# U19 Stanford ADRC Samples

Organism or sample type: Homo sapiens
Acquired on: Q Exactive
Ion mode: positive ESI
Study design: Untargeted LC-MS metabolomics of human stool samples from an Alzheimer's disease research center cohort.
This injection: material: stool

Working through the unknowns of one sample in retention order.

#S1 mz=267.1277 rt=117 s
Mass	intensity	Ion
73.0288	13
81.0450	12	C4H5N2+ loss of C8H14N2OS
99.0442	16
101.0599	11
122.0716	95	C6H8N3+ loss of C6H11NOS
123.0747	27
123.0794	68	C6H9N3+•
124.0873	100	C6H10N3+ loss of C6H9NOS
144.0483	15	C6H10NOS+ loss of C6H9N3
145.0560	12
146.0438	11
151.0982	42	C7H11N4+ loss of C5H8OS
192.0396	17
205.0975	27
221.1286	11
238.1014	25	C11H16N3OS+ loss of CH3N
250.1190	60
267.1286	49	C12H19N4OS+ precursor
Identity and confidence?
Best ion formula, uncertain: C12H19N4OS+. Confidence 0.67.

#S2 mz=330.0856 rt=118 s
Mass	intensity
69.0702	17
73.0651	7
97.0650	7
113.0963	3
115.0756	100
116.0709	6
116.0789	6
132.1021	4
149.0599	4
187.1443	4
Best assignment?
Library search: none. Ranked ion formulas (unconfirmed): C13H17ClN3O5+, score 0.28. By mass alone: 116.0709 C5H10NO2+, 115.0756 C6H11O2+, 97.0650 C6H9O+, 73.0651 C4H9O+, 69.0702 C5H9+.

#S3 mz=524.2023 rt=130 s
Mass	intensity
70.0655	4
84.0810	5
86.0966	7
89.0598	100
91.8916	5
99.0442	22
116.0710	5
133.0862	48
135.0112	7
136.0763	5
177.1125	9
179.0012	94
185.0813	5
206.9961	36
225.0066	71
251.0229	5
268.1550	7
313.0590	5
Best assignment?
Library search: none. Formula: undetermined. By mass alone: 133.0862 C6H13O3+, 116.0710 C5H10NO2+, 99.0442 C5H7O2+, 89.0598 C4H9O2+, 86.0966 C5H12N+, 84.0810 C5H10N+.

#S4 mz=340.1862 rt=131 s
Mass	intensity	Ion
55.0548	19	C4H7+
101.0599	23	C5H9O2+
102.0552	25	C4H8NO2+
107.0858	18	C8H11+
125.0964	43	C8H13O+
164.0706	37	C9H10NO2+ loss of C7H16N2O3
177.1023	23	C10H13N2O+ loss of C6H13NO4
180.0659	22	C9H10NO3+ loss of C7H16N2O2
182.0819	34	C9H12NO3+ loss of C7H14N2O2
198.0766	20	C9H12NO4+ loss of C7H14N2O
223.1080	96	C11H15N2O3+ loss of C5H11NO2
227.1003	24
239.1394	25	C12H19N2O3+ loss of C4H7NO2
259.1444	27	C15H19N2O2+ loss of CH7NO3
277.1550	100	C15H21N2O3+ loss of CH5NO2
295.1656	33	C15H23N2O4+ loss of CH3NO
305.1497	78	C16H21N2O4+ loss of H2O + NH3
340.1862	55	C16H26N3O5+ precursor
Which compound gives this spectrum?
Best ion formula, uncertain: C16H26N3O5+. A better scan would help confirm this. Confidence 0.74.

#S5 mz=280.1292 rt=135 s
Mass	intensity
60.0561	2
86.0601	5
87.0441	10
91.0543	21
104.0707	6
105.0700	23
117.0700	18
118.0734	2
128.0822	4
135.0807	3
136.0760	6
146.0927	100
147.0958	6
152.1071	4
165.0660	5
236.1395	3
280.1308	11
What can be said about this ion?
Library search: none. Ranked ion formulas (unconfirmed): C13H18N3O4+, score 0.79. If right, neutral C13H17N3O4, [M+H]+. Under C13H18N3O4+: main product ions: 165.0660 C8H9N2O2+, 152.1071 C9H14NO+, 146.0927 C5H12N3O2+, 136.0760 C8H10NO+, 128.0822 C5H10N3O+, 117.0700 C9H9+, 105.0700 C8H9+, 104.0707 C4H10NO2+, 91.0543 C7H7+, 87.0441 C4H7O2+, 86.0601 C4H8NO+.

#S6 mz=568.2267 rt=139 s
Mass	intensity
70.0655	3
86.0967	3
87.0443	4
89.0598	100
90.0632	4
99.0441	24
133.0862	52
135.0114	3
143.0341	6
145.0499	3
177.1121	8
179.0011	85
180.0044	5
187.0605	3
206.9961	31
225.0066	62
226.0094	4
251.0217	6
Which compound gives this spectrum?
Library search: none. Formula: undetermined. By mass alone: 143.0341 C6H7O4+, 133.0862 C6H13O3+, 99.0441 C5H7O2+, 89.0598 C4H9O2+.

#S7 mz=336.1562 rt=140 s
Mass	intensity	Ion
70.0655	2
80.0497	11	C5H6N+
101.0599	5	C5H9O2+
157.0609	2
180.1022	100	C10H14NO2+ loss of C6H8N2O3
181.1055	11
Identity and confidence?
C16H22N3O5+; most likely C16H21N3O5 as [M+H]+. No structure assigned. A better scan would help confirm this. Confidence 0.75.

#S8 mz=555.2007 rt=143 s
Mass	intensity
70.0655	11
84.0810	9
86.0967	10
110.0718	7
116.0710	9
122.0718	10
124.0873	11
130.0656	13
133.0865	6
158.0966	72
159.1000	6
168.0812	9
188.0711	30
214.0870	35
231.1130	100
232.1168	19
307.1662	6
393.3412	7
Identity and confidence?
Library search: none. Formula: undetermined. By mass alone: 158.0966 C11H12N+, 133.0865 C6H13O3+, 130.0656 C9H8N+, 124.0873 C6H10N3+, 122.0718 C6H8N3+, 116.0710 C5H10NO2+, 110.0718 C5H8N3+, 86.0967 C5H12N+, 84.0810 C5H10N+, 70.0655 C4H8N+.

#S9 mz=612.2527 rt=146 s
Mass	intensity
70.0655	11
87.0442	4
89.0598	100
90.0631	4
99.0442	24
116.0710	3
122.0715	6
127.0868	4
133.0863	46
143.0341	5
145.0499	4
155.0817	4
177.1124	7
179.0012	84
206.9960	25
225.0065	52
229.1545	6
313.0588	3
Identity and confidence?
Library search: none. Formula: undetermined. By mass alone: 133.0863 C6H13O3+, 122.0715 C6H8N3+, 99.0442 C5H7O2+, 89.0598 C4H9O2+, 70.0655 C4H8N+.

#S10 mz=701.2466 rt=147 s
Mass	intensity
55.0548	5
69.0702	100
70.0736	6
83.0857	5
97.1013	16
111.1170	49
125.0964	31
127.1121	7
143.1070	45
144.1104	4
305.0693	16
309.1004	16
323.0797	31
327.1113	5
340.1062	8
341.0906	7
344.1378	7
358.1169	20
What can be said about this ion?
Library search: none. Formula: undetermined. By mass alone: 143.1070 C8H15O2+, 127.1121 C8H15O+, 125.0964 C8H13O+, 111.1170 C8H15+, 97.1013 C7H13+, 69.0702 C5H9+, 55.0548 C4H7+.

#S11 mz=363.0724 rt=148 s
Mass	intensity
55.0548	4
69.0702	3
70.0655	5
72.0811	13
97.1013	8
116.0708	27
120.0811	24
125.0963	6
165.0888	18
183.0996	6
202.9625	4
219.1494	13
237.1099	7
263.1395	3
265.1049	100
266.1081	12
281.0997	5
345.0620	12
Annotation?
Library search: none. Formula: undetermined. Losses from the precursor: H2O to 345.0620. By mass alone: 125.0963 C8H13O+, 120.0811 C8H10N+, 116.0708 C5H10NO2+, 97.1013 C7H13+, 72.0811 C4H10N+, 70.0655 C4H8N+.

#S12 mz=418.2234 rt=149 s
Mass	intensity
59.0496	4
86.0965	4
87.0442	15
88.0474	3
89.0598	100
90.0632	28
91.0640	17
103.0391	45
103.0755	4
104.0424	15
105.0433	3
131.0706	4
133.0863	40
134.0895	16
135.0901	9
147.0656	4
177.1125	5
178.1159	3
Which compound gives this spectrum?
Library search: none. Ranked ion formulas (unconfirmed): C23H32NO6+, score 0.17. By mass alone: 133.0863 C6H13O3+, 103.0391 C4H7O3+, 89.0598 C4H9O2+, 87.0442 C4H7O2+.

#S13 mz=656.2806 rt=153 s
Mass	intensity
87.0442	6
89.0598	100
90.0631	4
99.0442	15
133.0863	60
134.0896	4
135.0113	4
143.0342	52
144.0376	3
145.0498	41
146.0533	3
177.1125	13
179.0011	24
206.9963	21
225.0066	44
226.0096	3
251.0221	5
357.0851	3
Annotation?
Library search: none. Formula: undetermined. By mass alone: 145.0498 C6H9O4+, 143.0342 C6H7O4+, 133.0863 C6H13O3+, 99.0442 C5H7O2+, 89.0598 C4H9O2+, 87.0442 C4H7O2+.

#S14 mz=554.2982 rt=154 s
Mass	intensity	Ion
70.0655	8	C4H8N+
72.0811	44	C4H10N+
84.0810	77	C5H10N+
118.0653	10	C8H8N+
120.0811	9	C8H10N+
129.1025	100	C6H13N2O+
136.0763	13	C8H10NO+
146.0603	81	C9H8NO+
155.0820	9	C7H11N2O2+
200.1075	8	C13H14NO+
228.1022	7	C14H14NO2+
245.1285	19	C14H17N2O2+
274.1551	11	C15H20N3O2+
290.1503	17	C15H20N3O3+
310.1766	14	C15H24N3O4+
336.1561	9	C16H22N3O5+
455.2292	9	C24H31N4O5+ loss of C5H9NO
483.2232	9	C25H31N4O6+ loss of C4H9N
Identity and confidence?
Best ion formula, uncertain: C29H40N5O6+. Confidence 0.69.

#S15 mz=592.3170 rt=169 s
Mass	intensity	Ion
59.0497	3
73.0651	2
86.0966	2
87.0442	20	C4H7O2+
89.0599	100	C4H9O2+
90.0632	8
99.0441	4
103.0391	49	C4H7O3+
103.0754	2
131.0707	5	C6H11O3+
133.0863	42	C6H13O3+
134.0897	5
147.0655	5	C6H11O4+
175.0968	3
177.1125	7	C8H17O4+
What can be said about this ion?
Best ion formula, uncertain: C24H50NO15+. Confidence 0.64.

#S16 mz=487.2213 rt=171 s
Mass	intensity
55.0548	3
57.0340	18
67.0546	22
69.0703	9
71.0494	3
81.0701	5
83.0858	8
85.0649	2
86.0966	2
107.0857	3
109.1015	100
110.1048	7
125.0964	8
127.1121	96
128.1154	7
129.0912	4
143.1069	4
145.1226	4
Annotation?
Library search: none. Formula: undetermined. By mass alone: 127.1121 C8H15O+, 125.0964 C8H13O+, 109.1015 C8H13+, 83.0858 C6H11+, 81.0701 C6H9+, 69.0703 C5H9+, 67.0546 C5H7+, 57.0340 C3H5O+.

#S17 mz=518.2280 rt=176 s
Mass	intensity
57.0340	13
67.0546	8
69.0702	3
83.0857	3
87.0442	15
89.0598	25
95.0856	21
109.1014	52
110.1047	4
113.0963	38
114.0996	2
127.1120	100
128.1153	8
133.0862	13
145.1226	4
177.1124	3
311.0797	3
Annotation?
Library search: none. Formula: undetermined. By mass alone: 133.0862 C6H13O3+, 127.1120 C8H15O+, 113.0963 C7H13O+, 109.1014 C8H13+, 95.0856 C7H11+, 89.0598 C4H9O2+, 87.0442 C4H7O2+, 67.0546 C5H7+, 57.0340 C3H5O+.

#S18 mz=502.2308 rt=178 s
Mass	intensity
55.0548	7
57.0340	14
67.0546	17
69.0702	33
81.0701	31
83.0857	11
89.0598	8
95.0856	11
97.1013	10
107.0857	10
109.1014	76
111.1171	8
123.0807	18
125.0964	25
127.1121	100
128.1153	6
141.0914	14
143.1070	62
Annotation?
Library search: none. Formula: undetermined. By mass alone: 143.1070 C8H15O2+, 141.0914 C8H13O2+, 127.1121 C8H15O+, 125.0964 C8H13O+, 123.0807 C8H11O+, 111.1171 C8H15+, 109.1014 C8H13+, 107.0857 C8H11+, 97.1013 C7H13+, 95.0856 C7H11+, 89.0598 C4H9O2+, 83.0857 C6H11+, 81.0701 C6H9+, 69.0702 C5H9+, 67.0546 C5H7+, 57.0340 C3H5O+, 55.0548 C4H7+.

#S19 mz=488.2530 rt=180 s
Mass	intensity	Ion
55.0547	10	C4H7+
57.0340	16	C3H5O+
67.0546	19	C5H7+
69.0702	72	C5H9+
70.0736	4
71.0494	3
81.0701	4	C6H9+
83.0857	20	C6H11+
85.0649	6	C5H9O+
109.1014	100	C8H13+
110.1047	10
111.0806	9	C7H11O+
111.1170	17	C8H15+
127.1120	96	C8H15O+
128.1153	11
129.0912	31	C7H13O2+
145.1226	10	C8H17O2+
325.0952	8
What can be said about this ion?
Best ion formula, uncertain: C20H42NO10S+. Another ion of the same compound would help confirm this. Confidence 0.56.

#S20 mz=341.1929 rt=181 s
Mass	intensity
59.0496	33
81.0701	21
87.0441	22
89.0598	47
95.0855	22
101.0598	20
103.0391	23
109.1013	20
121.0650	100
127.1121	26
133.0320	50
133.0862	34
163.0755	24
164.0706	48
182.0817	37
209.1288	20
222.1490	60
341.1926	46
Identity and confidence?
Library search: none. Formula: undetermined. By mass alone: 133.0862 C6H13O3+, 127.1121 C8H15O+, 121.0650 C8H9O+, 109.1013 C8H13+, 103.0391 C4H7O3+, 101.0598 C5H9O2+, 95.0855 C7H11+, 89.0598 C4H9O2+, 87.0441 C4H7O2+, 81.0701 C6H9+, 59.0496 C3H7O+.

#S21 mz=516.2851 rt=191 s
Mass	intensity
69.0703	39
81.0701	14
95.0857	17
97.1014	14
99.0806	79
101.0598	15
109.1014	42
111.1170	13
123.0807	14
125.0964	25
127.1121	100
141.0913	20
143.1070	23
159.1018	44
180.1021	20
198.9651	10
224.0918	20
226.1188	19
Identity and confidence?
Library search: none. Formula: undetermined. By mass alone: 159.1018 C8H15O3+, 143.1070 C8H15O2+, 141.0913 C8H13O2+, 127.1121 C8H15O+, 125.0964 C8H13O+, 123.0807 C8H11O+, 111.1170 C8H15+, 109.1014 C8H13+, 101.0598 C5H9O2+, 99.0806 C6H11O+, 97.1014 C7H13+, 95.0857 C7H11+, 81.0701 C6H9+, 69.0703 C5H9+.

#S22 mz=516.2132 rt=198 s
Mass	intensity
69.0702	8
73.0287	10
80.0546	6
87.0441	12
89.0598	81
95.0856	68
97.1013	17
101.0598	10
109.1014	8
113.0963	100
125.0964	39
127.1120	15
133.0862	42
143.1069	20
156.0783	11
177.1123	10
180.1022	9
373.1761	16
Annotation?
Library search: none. Ranked ion formulas (unconfirmed): C29H30N3O6+, score 0.36. By mass alone: 143.1069 C8H15O2+, 133.0862 C6H13O3+, 127.1120 C8H15O+, 125.0964 C8H13O+, 113.0963 C7H13O+, 109.1014 C8H13+, 101.0598 C5H9O2+, 97.1013 C7H13+, 95.0856 C7H11+, 89.0598 C4H9O2+, 87.0441 C4H7O2+, 73.0287 C3H5O2+, 69.0702 C5H9+.

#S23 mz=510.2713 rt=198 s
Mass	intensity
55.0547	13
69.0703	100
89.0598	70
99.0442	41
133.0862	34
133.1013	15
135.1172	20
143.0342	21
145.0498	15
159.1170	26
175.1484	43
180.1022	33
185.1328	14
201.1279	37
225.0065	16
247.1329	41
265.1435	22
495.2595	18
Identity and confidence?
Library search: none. Ranked ion formulas (unconfirmed): C26H40NO9+, score 0.43. By mass alone: 159.1170 C12H15+, 145.0498 C6H9O4+, 143.0342 C6H7O4+, 135.1172 C10H15+, 133.1013 C10H13+, 133.0862 C6H13O3+, 99.0442 C5H7O2+, 89.0598 C4H9O2+, 69.0703 C5H9+, 55.0547 C4H7+.

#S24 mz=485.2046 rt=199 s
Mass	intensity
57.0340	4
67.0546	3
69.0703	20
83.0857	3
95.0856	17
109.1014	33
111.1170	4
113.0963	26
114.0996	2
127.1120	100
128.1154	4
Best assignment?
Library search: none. Ranked ion formulas (unconfirmed): C22H34N2O8P+, score 0.11. By mass alone: 127.1120 C8H15O+, 113.0963 C7H13O+, 109.1014 C8H13+, 95.0856 C7H11+, 69.0703 C5H9+.

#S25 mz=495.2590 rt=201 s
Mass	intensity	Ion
71.0495	16	C4H7O+
73.0287	27	C3H5O2+
80.0547	18
87.0442	17	C4H7O2+
89.0598	100	C4H9O2+
99.0442	47	C5H7O2+
107.0857	14	C8H11+
125.0964	20	C8H13O+
133.0862	56	C6H13O3+
133.1015	19	C10H13+
135.1171	24	C10H15+
159.1169	34	C12H15+
175.1484	54	C13H19+
177.1125	16	C8H17O4+
184.0737	14	C9H12O4+•
201.1279	47	C14H17O+
247.1331	37	C15H19O3+
265.1436	22	C15H21O4+
What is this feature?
Best ion formula, uncertain: C26H39O9+. Confidence 0.85.
